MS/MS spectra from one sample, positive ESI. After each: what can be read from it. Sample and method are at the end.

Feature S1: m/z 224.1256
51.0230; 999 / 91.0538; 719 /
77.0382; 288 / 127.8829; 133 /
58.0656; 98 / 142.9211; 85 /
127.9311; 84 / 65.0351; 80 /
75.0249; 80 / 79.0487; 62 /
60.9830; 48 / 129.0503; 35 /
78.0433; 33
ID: Ion formula C12H18NO3+; adduct and structure open. This scan alone may not settle the call. Confidence 0.94. RT = 0.1 min

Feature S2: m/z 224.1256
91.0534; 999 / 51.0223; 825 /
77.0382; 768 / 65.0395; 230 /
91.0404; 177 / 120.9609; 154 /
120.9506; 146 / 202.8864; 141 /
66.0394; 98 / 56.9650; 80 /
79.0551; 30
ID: Ion formula C12H18NO3+; adduct and structure open. This scan alone may not settle the call. Confidence 0.93. RT = 0.1 min

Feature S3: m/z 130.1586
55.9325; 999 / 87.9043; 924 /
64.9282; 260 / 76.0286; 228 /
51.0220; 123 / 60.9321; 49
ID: Best ion formula, uncertain: C8H20N+. Some main peaks are unassigned, so the spectrum may be mixed. RT = 0.1 min

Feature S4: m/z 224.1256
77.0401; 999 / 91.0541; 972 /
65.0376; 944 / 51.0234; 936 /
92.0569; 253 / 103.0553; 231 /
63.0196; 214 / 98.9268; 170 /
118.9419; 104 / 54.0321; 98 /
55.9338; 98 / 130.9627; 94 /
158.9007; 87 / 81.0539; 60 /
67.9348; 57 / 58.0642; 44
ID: Ion formula C12H18NO3+; adduct and structure open. This scan alone may not settle the call. Confidence 0.97. RT = 0.2 min

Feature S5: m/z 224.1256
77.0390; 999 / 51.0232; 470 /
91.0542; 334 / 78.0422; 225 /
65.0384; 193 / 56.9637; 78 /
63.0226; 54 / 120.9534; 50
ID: Ion formula C12H18NO3+; adduct and structure open. This scan alone may not settle the call. Confidence 0.91. RT = 0.2 min

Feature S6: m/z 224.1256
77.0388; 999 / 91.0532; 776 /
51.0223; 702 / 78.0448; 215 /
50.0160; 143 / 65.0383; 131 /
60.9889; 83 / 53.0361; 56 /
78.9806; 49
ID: Best ion formula, uncertain: C12H18NO3+. This scan alone may not settle the call. Confidence 0.78. RT = 0.2 min

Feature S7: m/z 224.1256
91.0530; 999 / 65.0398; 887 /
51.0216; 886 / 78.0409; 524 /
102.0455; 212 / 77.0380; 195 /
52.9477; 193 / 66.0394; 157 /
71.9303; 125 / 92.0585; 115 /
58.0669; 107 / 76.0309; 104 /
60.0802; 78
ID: Best ion formula, uncertain: C12H18NO3+. This scan alone may not settle the call. Confidence 0.78. RT = 0.2 min

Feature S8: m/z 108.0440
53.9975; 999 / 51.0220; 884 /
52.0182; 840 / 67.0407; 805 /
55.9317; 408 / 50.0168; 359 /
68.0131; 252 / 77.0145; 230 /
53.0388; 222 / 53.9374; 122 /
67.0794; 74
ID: Likely formula C6H5NO ([M+H]+, ion C6H6NO+). Confidence 0.77. RT = 0.4 min.
Structure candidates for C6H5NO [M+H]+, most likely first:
  Pyridine-3-carbaldehyde, O=Cc1cccnc1 (0.16)
  something else (0.84)

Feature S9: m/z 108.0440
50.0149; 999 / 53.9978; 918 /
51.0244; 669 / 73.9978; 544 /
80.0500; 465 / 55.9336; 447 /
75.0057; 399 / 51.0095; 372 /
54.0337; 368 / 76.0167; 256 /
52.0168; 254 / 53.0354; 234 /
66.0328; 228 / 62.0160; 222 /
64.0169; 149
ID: Neutral losses: CO to 80.0500, CH4O to 76.0167, C2H2O to 66.0328. Likely formula C6H5NO ([M+H]+, ion C6H6NO+). Confidence 0.88. RT = 0.4 min

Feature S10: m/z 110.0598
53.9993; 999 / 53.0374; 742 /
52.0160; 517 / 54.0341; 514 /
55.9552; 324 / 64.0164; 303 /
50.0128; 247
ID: Likely formula C6H7NO ([M+H]+, ion C6H8NO+). Some main peaks are unassigned, so the spectrum may be mixed. RT = 0.5 min

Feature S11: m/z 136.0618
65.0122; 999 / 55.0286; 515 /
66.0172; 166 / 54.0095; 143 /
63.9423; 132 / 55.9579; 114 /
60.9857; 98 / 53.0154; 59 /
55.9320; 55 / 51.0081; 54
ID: Ion formula C5H6N5+; adduct and structure open. Likely class: Imidazopyrimidines. This scan alone may not settle the call. Confidence 0.98. RT = 0.5 min

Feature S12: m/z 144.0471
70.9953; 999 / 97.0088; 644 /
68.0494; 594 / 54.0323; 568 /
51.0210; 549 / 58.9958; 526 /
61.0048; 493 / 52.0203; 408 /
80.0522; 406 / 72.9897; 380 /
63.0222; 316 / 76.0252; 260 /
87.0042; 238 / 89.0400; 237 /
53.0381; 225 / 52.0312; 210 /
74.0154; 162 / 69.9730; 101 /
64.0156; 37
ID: Likely formula C6H9NOS ([M+H]+, ion C6H10NOS+). Confidence 0.79. RT = 0.6 min

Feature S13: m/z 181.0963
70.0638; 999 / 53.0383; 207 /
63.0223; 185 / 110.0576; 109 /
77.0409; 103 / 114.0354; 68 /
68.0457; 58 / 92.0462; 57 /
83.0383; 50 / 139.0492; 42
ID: Best ion formula, uncertain: C9H13N2O2+. Confidence 0.86. RT = 0.6 min

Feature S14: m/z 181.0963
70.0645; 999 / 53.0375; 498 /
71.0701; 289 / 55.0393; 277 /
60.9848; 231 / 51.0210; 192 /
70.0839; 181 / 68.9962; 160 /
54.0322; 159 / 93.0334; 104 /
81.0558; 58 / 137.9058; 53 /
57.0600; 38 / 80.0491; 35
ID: Best ion formula, uncertain: C9H13N2O2+. Confidence 0.77. RT = 0.6 min

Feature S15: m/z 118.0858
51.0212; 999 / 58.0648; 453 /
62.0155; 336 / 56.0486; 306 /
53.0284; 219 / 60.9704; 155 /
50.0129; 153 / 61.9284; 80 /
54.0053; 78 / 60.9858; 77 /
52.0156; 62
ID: Neutral losses: C2H4O2 to 58.0648. Best ion formula, uncertain: C5H12NO2+. Confidence 0.64. RT = 0.6 min

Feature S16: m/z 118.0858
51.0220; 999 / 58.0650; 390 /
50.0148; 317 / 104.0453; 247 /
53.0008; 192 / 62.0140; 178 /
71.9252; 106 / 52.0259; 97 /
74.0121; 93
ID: Neutral losses: C2H4O2 to 58.0650. Best ion formula, uncertain: C5H12NO2+. Confidence 0.67. RT = 0.7 min

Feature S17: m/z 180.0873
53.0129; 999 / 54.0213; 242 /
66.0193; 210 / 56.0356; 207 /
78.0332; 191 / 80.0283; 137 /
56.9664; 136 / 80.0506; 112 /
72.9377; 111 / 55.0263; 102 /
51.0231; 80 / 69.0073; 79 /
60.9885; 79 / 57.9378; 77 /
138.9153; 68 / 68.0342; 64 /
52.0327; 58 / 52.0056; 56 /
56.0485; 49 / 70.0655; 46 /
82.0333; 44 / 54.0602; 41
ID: Likely formula C7H9N5O ([M+H]+, ion C7H10N5O+). This scan alone may not settle the call. Confidence 0.86. RT = 0.7 min.
Structure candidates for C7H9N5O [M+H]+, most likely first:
  1-methyl-2-(methylamino)-7H-purin-6-one, CNc1nc2nc[nH]c2c(=O)n1C (0.09)
  Cn1cnc2c1c(O)nc(=N)n2C (0.04)
  CN(C)c1nc2nc[nH]c2c(=O)[nH]1 (0.03)
  something else (0.84)

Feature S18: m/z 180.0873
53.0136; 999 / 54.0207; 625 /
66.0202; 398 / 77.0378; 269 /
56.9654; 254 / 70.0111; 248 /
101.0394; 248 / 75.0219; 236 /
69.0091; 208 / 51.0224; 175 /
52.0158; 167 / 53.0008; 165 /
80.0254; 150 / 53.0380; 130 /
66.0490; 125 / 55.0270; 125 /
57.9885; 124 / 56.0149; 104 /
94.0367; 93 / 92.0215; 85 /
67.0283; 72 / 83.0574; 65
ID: Best ion formula, uncertain: C7H10N5O+. Confidence 0.67. RT = 0.7 min

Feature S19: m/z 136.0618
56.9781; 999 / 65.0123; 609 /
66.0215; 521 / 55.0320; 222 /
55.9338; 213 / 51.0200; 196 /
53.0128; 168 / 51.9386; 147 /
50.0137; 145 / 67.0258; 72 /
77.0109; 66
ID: Ion formula C5H6N5+; adduct and structure open. Some main peaks are unassigned, so the spectrum may be mixed. RT = 0.7 min

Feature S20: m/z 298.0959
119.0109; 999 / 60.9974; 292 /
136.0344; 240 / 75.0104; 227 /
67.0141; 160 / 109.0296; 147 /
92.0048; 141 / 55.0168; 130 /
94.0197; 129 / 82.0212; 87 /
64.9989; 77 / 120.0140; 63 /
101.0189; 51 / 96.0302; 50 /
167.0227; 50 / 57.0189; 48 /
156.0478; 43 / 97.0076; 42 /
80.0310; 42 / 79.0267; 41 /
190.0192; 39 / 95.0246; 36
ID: Likely 5'-methylthioadenosine, CSCC1OC(n2cnc3c(N)ncnc32)C(O)C1O (C11H15N5O3S, [M+H]+). This scan alone may not settle the call. Confidence 0.77. RT = 0.8 min.
Structure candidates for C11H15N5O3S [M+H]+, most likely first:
  5'-methylthioadenosine, CSCC1OC(n2cnc3c(N)ncnc32)C(O)C1O (0.77)
  something else (0.23)

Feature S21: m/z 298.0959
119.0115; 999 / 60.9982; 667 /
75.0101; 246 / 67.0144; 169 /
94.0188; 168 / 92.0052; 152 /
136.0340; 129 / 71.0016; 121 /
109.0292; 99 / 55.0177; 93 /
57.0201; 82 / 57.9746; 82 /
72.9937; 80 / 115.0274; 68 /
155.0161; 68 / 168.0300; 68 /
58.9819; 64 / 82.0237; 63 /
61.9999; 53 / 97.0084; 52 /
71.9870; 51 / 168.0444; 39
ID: Likely 5'-methylthioadenosine, CSCC1OC(n2cnc3c(N)ncnc32)C(O)C1O (C11H15N5O3S, [M+H]+). This scan alone may not settle the call. Confidence 0.77. RT = 0.8 min.
Structure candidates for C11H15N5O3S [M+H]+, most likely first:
  5'-methylthioadenosine, CSCC1OC(n2cnc3c(N)ncnc32)C(O)C1O (0.77)
  something else (0.23)

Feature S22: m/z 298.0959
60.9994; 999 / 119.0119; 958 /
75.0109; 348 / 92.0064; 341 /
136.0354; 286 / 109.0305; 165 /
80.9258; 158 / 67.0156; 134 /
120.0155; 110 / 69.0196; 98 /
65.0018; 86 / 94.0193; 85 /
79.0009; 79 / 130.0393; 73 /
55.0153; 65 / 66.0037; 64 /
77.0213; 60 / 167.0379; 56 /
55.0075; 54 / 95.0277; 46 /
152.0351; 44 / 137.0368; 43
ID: Likely 5'-methylthioadenosine, CSCC1OC(n2cnc3c(N)ncnc32)C(O)C1O (C11H15N5O3S, [M+H]+). Likely class: 5'-deoxyribonucleosides. This scan alone may not settle the call. Confidence 0.77. RT = 0.8 min.
Structure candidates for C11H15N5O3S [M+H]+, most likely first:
  5'-methylthioadenosine, CSCC1OC(n2cnc3c(N)ncnc32)C(O)C1O (0.77)
  something else (0.23)

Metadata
Sample origin: Antarctic bacteria
Instrument: Agilent QTOF
Study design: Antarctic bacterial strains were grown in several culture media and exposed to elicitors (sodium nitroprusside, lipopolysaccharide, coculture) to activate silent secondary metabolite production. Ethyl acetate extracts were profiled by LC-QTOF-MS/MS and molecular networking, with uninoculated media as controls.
Treatment: lipopolysaccharide (LPS)
Medium: IMA
Study: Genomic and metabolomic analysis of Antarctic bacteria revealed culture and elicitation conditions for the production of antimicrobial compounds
